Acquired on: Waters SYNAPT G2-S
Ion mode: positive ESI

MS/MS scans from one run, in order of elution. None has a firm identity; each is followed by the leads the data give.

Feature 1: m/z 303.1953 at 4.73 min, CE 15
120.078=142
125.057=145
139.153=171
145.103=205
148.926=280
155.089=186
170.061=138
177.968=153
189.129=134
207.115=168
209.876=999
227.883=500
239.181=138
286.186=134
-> Best ion formula, uncertain: C19H27O3+. Some main peaks are unassigned, so the spectrum may be mixed. The spectrum may be mixed.

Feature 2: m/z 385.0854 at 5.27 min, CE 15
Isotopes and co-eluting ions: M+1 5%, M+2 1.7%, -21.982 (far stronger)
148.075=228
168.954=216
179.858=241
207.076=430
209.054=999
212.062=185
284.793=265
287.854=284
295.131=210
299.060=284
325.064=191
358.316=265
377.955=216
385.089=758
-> Losses from the precursor: C2H4O2 to 325.064, C6H8O6 to 209.054.

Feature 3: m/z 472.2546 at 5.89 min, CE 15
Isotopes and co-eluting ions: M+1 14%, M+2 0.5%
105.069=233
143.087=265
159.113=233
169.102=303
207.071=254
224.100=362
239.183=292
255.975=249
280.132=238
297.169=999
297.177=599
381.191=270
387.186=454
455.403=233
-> Losses from the precursor: C3H9NO2 to 381.191. By mass alone: 169.102 C13H13+.

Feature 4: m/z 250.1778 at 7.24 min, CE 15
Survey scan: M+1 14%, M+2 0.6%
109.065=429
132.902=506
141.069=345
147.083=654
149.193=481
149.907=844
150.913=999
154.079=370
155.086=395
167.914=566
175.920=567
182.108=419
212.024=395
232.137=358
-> Unknown.

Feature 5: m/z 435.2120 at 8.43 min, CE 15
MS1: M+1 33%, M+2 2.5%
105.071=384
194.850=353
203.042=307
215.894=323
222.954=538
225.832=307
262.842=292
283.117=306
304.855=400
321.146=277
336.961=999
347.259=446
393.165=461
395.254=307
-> Losses from the precursor: C3H6 to 393.165. By mass alone: 105.071 C8H9+.
